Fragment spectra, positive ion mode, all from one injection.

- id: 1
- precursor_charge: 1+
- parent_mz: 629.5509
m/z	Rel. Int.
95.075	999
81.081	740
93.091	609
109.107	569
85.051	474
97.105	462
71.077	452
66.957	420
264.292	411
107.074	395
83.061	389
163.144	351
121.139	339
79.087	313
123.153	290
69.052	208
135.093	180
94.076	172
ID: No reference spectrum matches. No formula scored well. Elutes at 27.9 min.

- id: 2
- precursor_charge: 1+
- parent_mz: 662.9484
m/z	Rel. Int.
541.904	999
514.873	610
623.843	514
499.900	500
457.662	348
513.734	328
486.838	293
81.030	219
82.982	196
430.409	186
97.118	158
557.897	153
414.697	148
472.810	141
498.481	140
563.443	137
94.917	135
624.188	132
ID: Likely inorganic or metal-containing ion. (p = 0.65). Elutes at 27.9 min.

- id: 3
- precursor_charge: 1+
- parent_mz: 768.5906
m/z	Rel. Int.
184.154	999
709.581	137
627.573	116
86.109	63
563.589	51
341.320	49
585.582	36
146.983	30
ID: Best ion formula, uncertain: C44H83NO7P+. Some main peaks are unassigned, so the spectrum may be mixed. Elutes at 27.9 min.

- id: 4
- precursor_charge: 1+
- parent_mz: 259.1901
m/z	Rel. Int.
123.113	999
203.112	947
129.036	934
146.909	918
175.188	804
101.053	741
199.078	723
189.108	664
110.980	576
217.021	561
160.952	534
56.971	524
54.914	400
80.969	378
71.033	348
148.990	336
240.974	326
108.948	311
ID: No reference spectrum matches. No formula scored well. Elutes at 27.9 min.

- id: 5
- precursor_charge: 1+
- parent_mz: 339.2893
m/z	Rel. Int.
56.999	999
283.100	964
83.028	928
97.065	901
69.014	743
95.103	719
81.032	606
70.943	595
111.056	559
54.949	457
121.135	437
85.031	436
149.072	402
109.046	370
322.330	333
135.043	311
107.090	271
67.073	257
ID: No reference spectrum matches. No formula scored well. Elutes at 27.9 min.

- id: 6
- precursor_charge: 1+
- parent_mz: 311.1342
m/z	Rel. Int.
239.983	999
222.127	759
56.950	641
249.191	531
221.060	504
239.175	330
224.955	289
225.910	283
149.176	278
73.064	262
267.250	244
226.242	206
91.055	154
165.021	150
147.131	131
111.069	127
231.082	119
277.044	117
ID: Likely siloxane background ion. A better scan would help confirm this. (p = 0.93). Elutes at 27.9 min.

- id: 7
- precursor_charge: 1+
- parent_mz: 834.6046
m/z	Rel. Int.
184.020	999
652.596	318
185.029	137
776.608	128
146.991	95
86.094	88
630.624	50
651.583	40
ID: Best ion formula, uncertain: C48H85NO8P+. A better scan would help confirm this. Elutes at 27.9 min.

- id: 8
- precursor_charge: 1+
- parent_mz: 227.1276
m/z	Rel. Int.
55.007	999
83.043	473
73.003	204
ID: Ion formula C12H19O4+; adduct and structure open. A better scan would help confirm this. Some main peaks are unassigned, so the spectrum may be mixed. Elutes at 27.9 min.

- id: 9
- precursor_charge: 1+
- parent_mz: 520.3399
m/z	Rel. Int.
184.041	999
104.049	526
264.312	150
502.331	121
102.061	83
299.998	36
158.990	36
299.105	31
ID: Ion formula C26H51NO7P+; adduct and structure open. A better scan would help confirm this. Elutes at 27.9 min.

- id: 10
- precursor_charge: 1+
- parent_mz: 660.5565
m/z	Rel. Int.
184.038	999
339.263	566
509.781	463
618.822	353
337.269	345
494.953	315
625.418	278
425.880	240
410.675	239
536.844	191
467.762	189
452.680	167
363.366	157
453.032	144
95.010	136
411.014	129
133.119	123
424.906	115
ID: Best ion formula, uncertain: C41H74NO5+. Some main peaks are unassigned, so the spectrum may be mixed. Elutes at 27.9 min.

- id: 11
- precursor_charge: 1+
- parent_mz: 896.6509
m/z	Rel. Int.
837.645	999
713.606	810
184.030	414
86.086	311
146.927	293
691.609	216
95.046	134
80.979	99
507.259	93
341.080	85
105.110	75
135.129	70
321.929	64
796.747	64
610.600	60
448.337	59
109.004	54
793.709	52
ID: Ion formula C52H92NNaO7P+; adduct and structure open. Another ion of the same compound would help confirm this. Elutes at 27.9 min.

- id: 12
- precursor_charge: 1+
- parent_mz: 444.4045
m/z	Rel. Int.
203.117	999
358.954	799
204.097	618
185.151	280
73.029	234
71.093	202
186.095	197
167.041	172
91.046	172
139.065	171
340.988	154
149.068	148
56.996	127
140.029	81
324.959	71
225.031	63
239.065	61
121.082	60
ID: Best ion formula, uncertain: C26H54NO4+. Some main peaks are unassigned, so the spectrum may be mixed. Elutes at 27.9 min.

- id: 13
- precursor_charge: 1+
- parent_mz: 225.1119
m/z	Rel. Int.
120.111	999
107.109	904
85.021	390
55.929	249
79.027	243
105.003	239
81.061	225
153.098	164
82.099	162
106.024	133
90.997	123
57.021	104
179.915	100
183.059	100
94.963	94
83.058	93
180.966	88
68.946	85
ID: Ion formula C12H17O4+; adduct and structure open. A better scan would help confirm this. Some main peaks are unassigned, so the spectrum may be mixed. Elutes at 27.9 min.

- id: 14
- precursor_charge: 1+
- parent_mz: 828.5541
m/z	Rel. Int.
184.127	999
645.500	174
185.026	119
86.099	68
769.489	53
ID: Best ion formula, uncertain: C48H79NO8P+. A better scan would help confirm this. Some main peaks are unassigned, so the spectrum may be mixed. Elutes at 27.9 min.

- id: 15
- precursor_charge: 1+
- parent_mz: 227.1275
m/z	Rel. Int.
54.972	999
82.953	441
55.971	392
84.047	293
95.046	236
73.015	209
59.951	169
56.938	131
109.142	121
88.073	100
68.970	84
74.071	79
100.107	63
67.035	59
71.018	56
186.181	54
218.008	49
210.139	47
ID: Ion formula C12H19O4+; adduct and structure open. A better scan would help confirm this. Some main peaks are unassigned, so the spectrum may be mixed. Elutes at 27.9 min.

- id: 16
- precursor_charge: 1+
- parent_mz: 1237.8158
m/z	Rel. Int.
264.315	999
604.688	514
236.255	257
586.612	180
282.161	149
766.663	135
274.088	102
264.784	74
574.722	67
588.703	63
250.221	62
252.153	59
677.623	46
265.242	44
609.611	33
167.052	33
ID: Best ion formula, uncertain: C63H117N2O21+. A better scan would help confirm this. Some main peaks are unassigned, so the spectrum may be mixed. Elutes at 27.9 min.

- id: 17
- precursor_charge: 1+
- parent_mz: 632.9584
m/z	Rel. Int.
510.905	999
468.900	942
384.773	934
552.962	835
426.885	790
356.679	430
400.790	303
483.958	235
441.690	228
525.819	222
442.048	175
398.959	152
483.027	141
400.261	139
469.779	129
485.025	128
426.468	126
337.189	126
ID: Likely inorganic or metal-containing ion. (p = 0.65). Elutes at 28.0 min.

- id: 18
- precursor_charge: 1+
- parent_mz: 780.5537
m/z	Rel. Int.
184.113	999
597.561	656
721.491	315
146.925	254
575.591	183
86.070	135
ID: Best ion formula, uncertain: C44H79NO8P+. A better scan would help confirm this. Elutes at 27.9 min.

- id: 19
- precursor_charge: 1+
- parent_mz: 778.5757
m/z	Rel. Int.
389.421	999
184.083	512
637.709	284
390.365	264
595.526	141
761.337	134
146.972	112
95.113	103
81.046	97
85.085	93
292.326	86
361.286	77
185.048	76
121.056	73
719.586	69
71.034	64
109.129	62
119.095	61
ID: Best ion formula, uncertain: C45H81NO7P+. A better scan would help confirm this. Some main peaks are unassigned, so the spectrum may be mixed. Elutes at 27.9 min.

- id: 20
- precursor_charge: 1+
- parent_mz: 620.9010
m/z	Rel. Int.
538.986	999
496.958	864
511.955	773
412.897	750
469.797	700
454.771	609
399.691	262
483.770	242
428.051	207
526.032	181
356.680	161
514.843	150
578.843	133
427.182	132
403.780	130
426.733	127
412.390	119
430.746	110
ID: Likely inorganic or metal-containing ion. (p = 0.65). Elutes at 27.9 min.

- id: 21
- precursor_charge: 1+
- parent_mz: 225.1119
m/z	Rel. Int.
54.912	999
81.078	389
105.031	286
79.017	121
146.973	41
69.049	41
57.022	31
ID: Ion formula C12H17O4+; adduct and structure open. A better scan would help confirm this. Some main peaks are unassigned, so the spectrum may be mixed. Elutes at 27.9 min.

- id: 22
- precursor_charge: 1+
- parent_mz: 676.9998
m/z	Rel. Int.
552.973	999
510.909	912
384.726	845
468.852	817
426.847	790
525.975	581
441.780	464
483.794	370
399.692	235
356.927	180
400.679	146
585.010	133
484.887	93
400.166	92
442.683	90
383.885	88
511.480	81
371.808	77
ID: Likely inorganic or metal-containing ion. (p = 0.65). Elutes at 27.9 min.

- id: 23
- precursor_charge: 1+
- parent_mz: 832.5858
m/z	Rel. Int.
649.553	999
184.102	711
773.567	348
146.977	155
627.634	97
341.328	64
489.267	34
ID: Best ion formula, uncertain: C46H84NNaO8P+. A better scan would help confirm this. (p = 0.60). Elutes at 27.9 min.

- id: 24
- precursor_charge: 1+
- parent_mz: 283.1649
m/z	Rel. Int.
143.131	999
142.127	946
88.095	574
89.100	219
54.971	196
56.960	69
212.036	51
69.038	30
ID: Best ion formula, uncertain: C14H23N2O4+. A better scan would help confirm this. Some main peaks are unassigned, so the spectrum may be mixed. Elutes at 27.9 min.

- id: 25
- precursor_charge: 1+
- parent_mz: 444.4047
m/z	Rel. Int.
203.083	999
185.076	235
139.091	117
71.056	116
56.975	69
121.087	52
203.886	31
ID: Ion formula C26H54NO4+; adduct and structure open. A better scan would help confirm this. Some main peaks are unassigned, so the spectrum may be mixed. Elutes at 27.9 min.

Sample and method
Organism or sample type: Homo sapiens
Mass spectrometer: Orbitrap Eclipse
Preparation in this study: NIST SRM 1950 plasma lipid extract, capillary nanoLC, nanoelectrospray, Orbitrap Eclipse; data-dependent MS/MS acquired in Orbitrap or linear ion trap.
Method: MS/MS in quadrupole linear ion trap
Material: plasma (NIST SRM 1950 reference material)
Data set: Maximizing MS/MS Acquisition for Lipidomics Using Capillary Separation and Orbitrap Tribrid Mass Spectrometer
